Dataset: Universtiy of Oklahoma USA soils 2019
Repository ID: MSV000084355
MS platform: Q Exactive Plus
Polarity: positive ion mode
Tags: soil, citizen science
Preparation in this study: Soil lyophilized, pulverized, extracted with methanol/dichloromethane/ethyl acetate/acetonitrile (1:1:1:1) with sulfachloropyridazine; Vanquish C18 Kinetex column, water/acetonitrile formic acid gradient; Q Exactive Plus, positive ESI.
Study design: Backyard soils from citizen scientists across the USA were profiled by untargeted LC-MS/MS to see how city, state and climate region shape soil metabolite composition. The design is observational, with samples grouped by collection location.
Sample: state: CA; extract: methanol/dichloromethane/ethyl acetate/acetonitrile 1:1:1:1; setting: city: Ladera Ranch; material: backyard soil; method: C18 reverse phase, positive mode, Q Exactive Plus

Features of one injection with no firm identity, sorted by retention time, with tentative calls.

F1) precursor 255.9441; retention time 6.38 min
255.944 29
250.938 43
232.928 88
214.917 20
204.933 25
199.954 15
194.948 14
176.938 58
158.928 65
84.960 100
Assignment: Likely inorganic or metal-containing ion. (p = 0.80)

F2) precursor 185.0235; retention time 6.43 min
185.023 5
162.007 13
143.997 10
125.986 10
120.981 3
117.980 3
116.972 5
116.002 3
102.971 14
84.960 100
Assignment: Likely calcium adduct ion: CaC5H9N2O3+. (p = 0.93)

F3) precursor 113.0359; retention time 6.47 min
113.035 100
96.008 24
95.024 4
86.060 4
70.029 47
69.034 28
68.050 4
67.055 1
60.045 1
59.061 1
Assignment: Tentatively Uracil, O=c1cc[nH]c(=O)[nH]1 (C4H4N2O2, [M+H]+). (p = 0.52).
Assigned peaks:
70.029 = C3H4NO+
95.024 = C4H3N2O+
96.008 = C4H2NO2+
113.035 = C4H5N2O2+ (precursor)
Ranked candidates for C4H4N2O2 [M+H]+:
0.52 Uracil, O=c1cc[nH]c(=O)[nH]1
0.48 none of these

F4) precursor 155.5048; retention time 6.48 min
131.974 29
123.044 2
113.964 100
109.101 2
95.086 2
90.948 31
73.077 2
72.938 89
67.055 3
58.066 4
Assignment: Likely inorganic or metal-containing ion. (p = 0.80)

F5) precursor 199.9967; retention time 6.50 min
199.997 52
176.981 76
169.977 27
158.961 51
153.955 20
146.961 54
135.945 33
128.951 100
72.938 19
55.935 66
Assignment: Likely inorganic or metal-containing ion. (p = 0.80)

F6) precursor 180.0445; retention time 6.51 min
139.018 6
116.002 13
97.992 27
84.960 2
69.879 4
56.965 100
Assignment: Likely calcium adduct ion: CaC6H10N3O+. (p = 0.90)

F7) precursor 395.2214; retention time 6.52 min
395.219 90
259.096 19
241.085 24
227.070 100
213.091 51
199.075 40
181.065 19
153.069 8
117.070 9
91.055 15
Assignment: Candidate ion formulas, none certain: C25H31O4+, score 0.79; C17H35N2O6S+, score 0.15. Assuming C25H31O4+: peaks explained: 259.096 C15H15O4+, 241.085 C15H13O3+, 227.070 C14H11O3+, 213.091 C14H13O2+, 199.075 C13H11O2+, 181.065 C13H9O+, 153.069 C12H9+, 117.070 C9H9+, 91.055 C7H7+.

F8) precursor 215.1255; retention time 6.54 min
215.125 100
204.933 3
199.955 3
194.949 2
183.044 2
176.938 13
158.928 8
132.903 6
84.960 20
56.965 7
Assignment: Likely inorganic or metal-containing ion. (p = 0.80)

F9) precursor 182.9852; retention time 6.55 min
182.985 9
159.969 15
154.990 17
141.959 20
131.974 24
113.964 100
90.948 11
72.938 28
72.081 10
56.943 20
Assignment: Likely inorganic or metal-containing ion. (p = 0.80)

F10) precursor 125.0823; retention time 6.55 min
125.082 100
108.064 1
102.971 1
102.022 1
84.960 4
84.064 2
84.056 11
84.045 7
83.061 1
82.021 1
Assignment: Fragments with one fitting formula: 84.045 C4H6NO+, 83.061 C4H7N2+. Possible markers: 84.045 (glutamate or glutamine fragment).

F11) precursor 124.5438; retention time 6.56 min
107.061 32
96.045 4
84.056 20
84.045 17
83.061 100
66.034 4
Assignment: Unassigned.

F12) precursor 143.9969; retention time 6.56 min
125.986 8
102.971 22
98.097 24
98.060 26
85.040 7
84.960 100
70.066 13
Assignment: No annotation.

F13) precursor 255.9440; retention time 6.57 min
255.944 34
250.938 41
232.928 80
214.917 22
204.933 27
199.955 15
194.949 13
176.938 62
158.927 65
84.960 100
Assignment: Likely inorganic or metal-containing ion. (p = 0.80)

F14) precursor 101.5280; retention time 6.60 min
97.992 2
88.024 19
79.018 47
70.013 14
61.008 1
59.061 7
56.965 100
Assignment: No confident match or formula.

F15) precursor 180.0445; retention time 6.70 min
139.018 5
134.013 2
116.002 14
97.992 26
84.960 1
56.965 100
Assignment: Likely calcium adduct ion: CaC6H10N3O+. (p = 0.90)

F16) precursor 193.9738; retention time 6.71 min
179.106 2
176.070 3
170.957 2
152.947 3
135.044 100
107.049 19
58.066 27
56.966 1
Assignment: Unassigned.

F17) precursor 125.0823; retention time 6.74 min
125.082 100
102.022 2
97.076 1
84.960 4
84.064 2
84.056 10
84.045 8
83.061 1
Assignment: Fragments with one fitting formula: 97.076 C5H9N2+, 84.045 C4H6NO+, 83.061 C4H7N2+. Possible markers: 84.045 (glutamate or glutamine fragment).

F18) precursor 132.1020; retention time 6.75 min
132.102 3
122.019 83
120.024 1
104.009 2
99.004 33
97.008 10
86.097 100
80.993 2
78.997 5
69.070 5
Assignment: Likely formula C6H13NO2 ([M+H]+, ion C6H14NO2+). Much of the strong signal is not assigned to this ion.

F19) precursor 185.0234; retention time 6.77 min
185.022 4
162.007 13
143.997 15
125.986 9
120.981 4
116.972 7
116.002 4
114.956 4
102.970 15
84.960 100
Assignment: Likely calcium adduct ion: CaC5H9N2O3+. (p = 0.93)

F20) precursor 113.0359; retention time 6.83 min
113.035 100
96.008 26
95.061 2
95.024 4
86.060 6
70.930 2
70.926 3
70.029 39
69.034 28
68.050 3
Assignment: Tentatively Uracil, O=c1cc[nH]c(=O)[nH]1 (C4H4N2O2, [M+H]+). (p = 0.52).
Assigned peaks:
70.029 = C3H4NO+
95.024 = C4H3N2O+
96.008 = C4H2NO2+
113.035 = C4H5N2O2+ (precursor)
Ranked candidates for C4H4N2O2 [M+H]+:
0.52 Uracil, O=c1cc[nH]c(=O)[nH]1
0.48 none of these

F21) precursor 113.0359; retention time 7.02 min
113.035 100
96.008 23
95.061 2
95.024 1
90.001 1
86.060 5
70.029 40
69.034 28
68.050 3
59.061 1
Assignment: Tentatively Uracil, O=c1cc[nH]c(=O)[nH]1 (C4H4N2O2, [M+H]+). (p = 0.52).
Assigned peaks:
70.029 = C3H4NO+
96.008 = C4H2NO2+
113.035 = C4H5N2O2+ (precursor)
Ranked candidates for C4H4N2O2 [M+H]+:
0.52 Uracil, O=c1cc[nH]c(=O)[nH]1
0.48 none of these

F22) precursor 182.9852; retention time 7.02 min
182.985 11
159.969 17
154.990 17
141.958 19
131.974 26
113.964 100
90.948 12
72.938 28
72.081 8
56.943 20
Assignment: Likely inorganic or metal-containing ion. (p = 0.80)

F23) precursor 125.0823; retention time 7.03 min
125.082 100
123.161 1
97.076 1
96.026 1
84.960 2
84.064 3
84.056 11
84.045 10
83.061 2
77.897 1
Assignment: Fragments with one fitting formula: 97.076 C5H9N2+, 84.045 C4H6NO+, 83.061 C4H7N2+. Possible markers: 84.045 (glutamate or glutamine fragment).

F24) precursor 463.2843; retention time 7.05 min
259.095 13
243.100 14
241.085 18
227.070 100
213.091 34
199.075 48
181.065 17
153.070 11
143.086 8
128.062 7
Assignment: Fragments with one fitting formula: 143.086 C11H11+.

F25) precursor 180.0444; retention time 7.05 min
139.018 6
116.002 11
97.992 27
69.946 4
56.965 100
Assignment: Likely calcium adduct ion: CaC6H10N3O+. (p = 0.90)

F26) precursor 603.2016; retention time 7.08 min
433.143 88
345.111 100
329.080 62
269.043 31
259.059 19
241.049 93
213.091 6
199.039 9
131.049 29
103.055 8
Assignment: Fragments with one fitting formula: 103.055 C8H7+. Candidate ion formulas, none certain: C35H32NaO8+, score 0.09.

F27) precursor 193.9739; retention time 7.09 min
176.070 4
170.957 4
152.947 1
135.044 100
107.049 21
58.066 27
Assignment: No confident match or formula.

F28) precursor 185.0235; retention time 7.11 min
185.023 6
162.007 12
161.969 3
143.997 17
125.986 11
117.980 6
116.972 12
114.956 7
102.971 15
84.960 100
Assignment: Likely calcium adduct ion: CaC5H9N2O3+. (p = 0.93)

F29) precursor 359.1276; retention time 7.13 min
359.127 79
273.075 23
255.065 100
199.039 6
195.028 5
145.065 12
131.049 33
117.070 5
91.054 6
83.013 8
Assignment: Likely formula C23H18O4 ([M+H]+, ion C23H19O4+). (p = 0.79).
Assigned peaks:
83.013 = C4H3O2+
91.054 = C7H7+
117.070 = C9H9+
131.049 = C9H7O+
145.065 = C10H9O+
199.039 = C12H7O3+
255.065 = C15H11O4+
359.127 = C23H19O4+ (precursor)
Ranked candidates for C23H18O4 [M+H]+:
0.17 Cc1c(O)c(C(=O)C=Cc2ccccc2)c(C=Cc2ccccc2)oc1=O (in silico)
0.83 none of these

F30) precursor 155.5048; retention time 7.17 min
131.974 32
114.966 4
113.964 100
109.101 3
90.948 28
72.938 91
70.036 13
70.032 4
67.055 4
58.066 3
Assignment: Likely inorganic or metal-containing ion. (p = 0.80)

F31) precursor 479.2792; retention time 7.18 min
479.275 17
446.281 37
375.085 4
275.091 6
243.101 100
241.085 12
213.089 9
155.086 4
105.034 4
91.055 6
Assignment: Tentative composition C30H39O5+. (p = 0.53).
Assigned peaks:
91.055 = C7H7+
155.086 = C12H11+
241.085 = C15H13O3+
243.101 = C15H15O3+
275.091 = C15H15O5+
479.275 = C30H39O5+ (precursor)

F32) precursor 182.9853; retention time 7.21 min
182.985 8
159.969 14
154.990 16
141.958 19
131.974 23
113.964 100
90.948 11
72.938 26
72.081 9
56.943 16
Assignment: Likely inorganic or metal-containing ion. (p = 0.80)

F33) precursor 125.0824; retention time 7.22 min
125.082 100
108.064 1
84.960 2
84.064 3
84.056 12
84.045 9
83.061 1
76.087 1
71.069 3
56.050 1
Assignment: Fragments with one fitting formula: 84.045 C4H6NO+, 83.061 C4H7N2+, 56.050 C3H6N+. Possible markers: 84.045 (glutamate or glutamine fragment).

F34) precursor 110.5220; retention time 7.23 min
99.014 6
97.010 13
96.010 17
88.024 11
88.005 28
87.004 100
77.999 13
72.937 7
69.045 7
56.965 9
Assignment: Unknown.
